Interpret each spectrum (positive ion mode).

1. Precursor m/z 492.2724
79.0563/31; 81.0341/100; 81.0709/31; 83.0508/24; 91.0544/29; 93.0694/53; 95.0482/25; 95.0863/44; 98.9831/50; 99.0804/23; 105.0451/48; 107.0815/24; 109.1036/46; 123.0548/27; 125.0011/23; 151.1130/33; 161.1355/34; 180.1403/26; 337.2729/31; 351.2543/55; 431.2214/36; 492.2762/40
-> Precursor loses C2H8NO4P to 351.2543. Small ions: 151.1130 C10H15O+, 107.0815 C3H11N2O2+, 105.0451 C6H5N2+, 95.0863 C7H11+, 91.0544 C7H7+, 81.0709 C6H9+. Often a marker: 91.0544 (benzyl or tropylium); isomers are possible. RT 3.1 min.

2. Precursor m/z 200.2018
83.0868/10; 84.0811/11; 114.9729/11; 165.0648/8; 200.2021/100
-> Likely formula C12H25NO ([M+H]+, ion C12H26NO+). Estimated probability 0.81. RT 3.9 min.
Candidates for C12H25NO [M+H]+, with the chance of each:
  8-pyrrolidin-1-yloctan-1-ol, OCCCCCCCCN1CCCC1 0.12
  something else 0.88
Peak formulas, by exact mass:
  m/z 83.0868 C6H11+
  m/z 84.0811 C5H10N+
  m/z 200.2021 precursor

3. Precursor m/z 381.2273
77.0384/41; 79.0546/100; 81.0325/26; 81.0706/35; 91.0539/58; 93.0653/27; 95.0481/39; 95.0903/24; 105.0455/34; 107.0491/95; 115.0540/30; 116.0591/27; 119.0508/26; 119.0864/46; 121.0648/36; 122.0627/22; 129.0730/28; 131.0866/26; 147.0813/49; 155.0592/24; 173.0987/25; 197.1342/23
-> Likely formula C21H32O6 ([M+H]+, ion C21H33O6+). Estimated probability 0.76. RT 3.0 min.
Peak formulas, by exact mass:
  m/z 77.0384 C6H5+
  m/z 79.0546 C6H7+
  m/z 81.0706 C6H9+
  m/z 91.0539 C7H7+
  m/z 107.0491 C7H7O+
  m/z 115.0540 C9H7+
  m/z 119.0864 C9H11+
  m/z 121.0648 C8H9O+
  m/z 131.0866 C10H11+
  m/z 147.0813 C10H11O+
  m/z 197.1342 C15H17+

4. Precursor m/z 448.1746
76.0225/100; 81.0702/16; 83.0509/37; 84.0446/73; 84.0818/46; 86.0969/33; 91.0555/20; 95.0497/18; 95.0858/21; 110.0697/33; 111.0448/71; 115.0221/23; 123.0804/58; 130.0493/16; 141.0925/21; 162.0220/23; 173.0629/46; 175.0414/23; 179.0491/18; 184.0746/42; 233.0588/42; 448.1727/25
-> Formula candidates: C18H30N3O8S+ 0.08. Small ions: 141.0925 C8H13O2+, 95.0858 C7H11+, 91.0555 C7H7+, 86.0969 C5H12N+, 84.0818 C5H10N+, 84.0446 C4H6NO+, 81.0702 C6H9+. Often a marker: 91.0555 (benzyl or tropylium), 84.0818 (lysine or pipecolate immonium), 84.0446 (glutamate or glutamine fragment); isomers are possible. RT 2.4 min.

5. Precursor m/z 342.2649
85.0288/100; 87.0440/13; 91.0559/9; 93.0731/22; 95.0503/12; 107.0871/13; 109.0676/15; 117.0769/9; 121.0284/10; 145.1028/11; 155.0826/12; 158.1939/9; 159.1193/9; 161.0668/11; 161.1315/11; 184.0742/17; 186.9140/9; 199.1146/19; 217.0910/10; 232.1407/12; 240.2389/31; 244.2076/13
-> Ion formula probably C19H36NO4+. RT 3.0 min.

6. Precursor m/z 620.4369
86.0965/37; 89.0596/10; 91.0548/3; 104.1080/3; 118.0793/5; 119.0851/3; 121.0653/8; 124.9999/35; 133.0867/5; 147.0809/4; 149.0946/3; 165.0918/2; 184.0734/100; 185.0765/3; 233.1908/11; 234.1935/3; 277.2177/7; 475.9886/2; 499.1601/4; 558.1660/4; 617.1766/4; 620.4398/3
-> Small ions: 89.0596 C4H9O2+, 86.0965 C5H12N+. RT 3.6 min.

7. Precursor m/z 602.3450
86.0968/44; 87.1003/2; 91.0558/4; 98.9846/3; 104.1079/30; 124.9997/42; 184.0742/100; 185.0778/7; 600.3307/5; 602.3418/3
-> Probably PC 22:4;O, C30H52NO9P, as [M+H]+. Estimated probability 0.74. RT 3.0 min.
Peak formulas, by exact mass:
  m/z 86.0968 C5H12N+
  m/z 104.1079 C5H14NO+
  m/z 124.9997 C2H6O4P+
  m/z 184.0742 C5H15NO4P+
  m/z 602.3418 precursor

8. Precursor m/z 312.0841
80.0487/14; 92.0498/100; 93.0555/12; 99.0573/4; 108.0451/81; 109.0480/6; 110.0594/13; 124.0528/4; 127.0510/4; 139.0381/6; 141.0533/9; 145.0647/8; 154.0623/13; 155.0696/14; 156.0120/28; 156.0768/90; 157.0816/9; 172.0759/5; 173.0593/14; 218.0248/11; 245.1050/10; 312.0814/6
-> [M+H]+ of C12H14N4O4S; best candidate, uncertain: Sulfadimethoxine, COc1cc(NS(=O)(=O)c2ccc(N)cc2)nc(OC)n1. Likely class: Benzene and substituted derivatives. What was isolated is the M+1 isotope of that ion. Estimated probability 0.68. RT 3.0 min.

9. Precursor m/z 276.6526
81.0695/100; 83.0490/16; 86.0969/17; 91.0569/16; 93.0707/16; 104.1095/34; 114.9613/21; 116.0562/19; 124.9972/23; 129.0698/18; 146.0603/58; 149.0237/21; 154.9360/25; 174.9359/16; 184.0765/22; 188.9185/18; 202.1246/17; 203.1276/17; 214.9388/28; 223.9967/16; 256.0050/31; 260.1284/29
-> Not annotated. RT 3.5 min.

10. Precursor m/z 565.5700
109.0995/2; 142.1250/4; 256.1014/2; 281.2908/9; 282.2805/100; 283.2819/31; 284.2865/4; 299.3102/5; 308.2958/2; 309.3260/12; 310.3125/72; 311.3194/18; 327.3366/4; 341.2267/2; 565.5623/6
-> Likely N-[2-(hexadecanoylamino)ethyl]octadecanamide, CCCCCCCCCCCCCCCCCC(=O)NCCNC(=O)CCCCCCCCCCCCCCC or a close isomer (C36H72N2O2, [M+H]+). Estimated probability 0.72. RT 5.9 min.
Candidates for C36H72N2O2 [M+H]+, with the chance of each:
  N-[2-(hexadecanoylamino)ethyl]octadecanamide, CCCCCCCCCCCCCCCCCC(=O)NCCNC(=O)CCCCCCCCCCCCCCC 0.72
  something else 0.28
Peak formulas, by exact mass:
  m/z 282.2805 C18H36NO+
  m/z 309.3260 C20H41N2+
  m/z 310.3125 C20H40NO+
  m/z 327.3366 C20H43N2O+
  m/z 565.5623 precursor

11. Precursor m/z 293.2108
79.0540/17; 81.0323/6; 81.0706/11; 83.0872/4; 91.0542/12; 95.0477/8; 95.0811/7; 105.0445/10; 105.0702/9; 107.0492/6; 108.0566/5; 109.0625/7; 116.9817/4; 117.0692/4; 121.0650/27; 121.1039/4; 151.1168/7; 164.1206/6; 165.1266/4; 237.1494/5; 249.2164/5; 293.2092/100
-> Formula candidates: C18H29O3+ 0.49. Precursor loses C4H8 to 237.1494. Small ions: 105.0702 C8H9+, 91.0542 C7H7+, 81.0706 C6H9+, 79.0540 C6H7+. Often a marker: 91.0542 (benzyl or tropylium); isomers are possible. RT 3.8 min.

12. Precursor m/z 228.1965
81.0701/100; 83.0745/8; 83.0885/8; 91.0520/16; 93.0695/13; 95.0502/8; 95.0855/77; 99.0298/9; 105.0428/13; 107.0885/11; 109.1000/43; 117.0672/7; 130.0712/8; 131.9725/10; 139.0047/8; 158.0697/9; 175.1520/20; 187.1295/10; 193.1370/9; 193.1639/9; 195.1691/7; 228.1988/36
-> Composition C13H26NO2+; not identified further. A better scan would help confirm this. Estimated probability 0.96. RT 3.0 min.
Peak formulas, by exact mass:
  m/z 81.0701 C6H9+
  m/z 93.0695 C7H9+
  m/z 95.0502 C6H7O+
  m/z 95.0855 C7H11+
  m/z 228.1988 precursor

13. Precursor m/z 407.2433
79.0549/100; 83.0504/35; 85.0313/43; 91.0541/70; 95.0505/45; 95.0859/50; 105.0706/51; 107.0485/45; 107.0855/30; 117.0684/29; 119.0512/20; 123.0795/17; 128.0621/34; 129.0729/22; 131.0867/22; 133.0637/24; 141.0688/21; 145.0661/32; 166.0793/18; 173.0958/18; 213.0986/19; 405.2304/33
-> Ion formula probably C23H35O6+. Estimated probability 0.78. RT 3.1 min.
Peak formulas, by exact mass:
  m/z 79.0549 C6H7+
  m/z 83.0504 C5H7O+
  m/z 91.0541 C7H7+
  m/z 95.0505 C6H7O+
  m/z 95.0859 C7H11+
  m/z 105.0706 C8H9+
  m/z 107.0485 C7H7O+
  m/z 107.0855 C8H11+
  m/z 128.0621 C10H8+•
  m/z 131.0867 C10H11+
  m/z 145.0661 C10H9O+
  m/z 166.0793 C13H10+•
  m/z 173.0958 C12H13O+

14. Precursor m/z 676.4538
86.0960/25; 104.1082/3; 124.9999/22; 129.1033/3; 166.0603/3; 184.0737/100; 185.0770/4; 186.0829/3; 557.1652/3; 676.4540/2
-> Ion formula probably C35H67NO9P+. RT 3.9 min.
Peak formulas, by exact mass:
  m/z 86.0960 C5H12N+
  m/z 124.9999 C2H6O4P+
  m/z 184.0737 C5H15NO4P+
  m/z 676.4540 precursor

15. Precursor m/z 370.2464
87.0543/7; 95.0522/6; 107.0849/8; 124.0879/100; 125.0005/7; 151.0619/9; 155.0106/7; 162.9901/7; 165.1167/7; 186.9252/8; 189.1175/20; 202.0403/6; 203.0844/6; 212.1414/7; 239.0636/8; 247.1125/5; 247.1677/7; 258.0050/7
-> Ion formula probably C22H32N3O2+. A better scan would help confirm this. Estimated probability 0.56. RT 6.2 min.
Peak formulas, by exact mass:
  m/z 107.0849 C8H11+
  m/z 124.0879 C6H10N3+
  m/z 212.1414 C10H18N3O2+

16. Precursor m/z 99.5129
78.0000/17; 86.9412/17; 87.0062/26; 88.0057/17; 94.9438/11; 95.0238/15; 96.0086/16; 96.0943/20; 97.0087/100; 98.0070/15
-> Unknown. RT 6.3 min.

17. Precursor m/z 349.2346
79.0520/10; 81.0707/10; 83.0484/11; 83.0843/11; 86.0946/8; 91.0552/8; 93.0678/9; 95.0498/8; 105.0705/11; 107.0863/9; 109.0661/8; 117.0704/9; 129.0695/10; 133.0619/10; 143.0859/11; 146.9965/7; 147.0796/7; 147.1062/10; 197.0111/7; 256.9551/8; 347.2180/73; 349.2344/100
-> Small ions: 143.0859 C11H11+, 117.0704 C9H9+, 109.0661 C7H9O+, 107.0863 C8H11+, 105.0705 C8H9+, 91.0552 C7H7+, 81.0707 C6H9+. RT 3.8 min.

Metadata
Sample origin: Mus musculus
Mass spectrometer: maXis
Material: heart tissue
Health: uninfected control
Dataset: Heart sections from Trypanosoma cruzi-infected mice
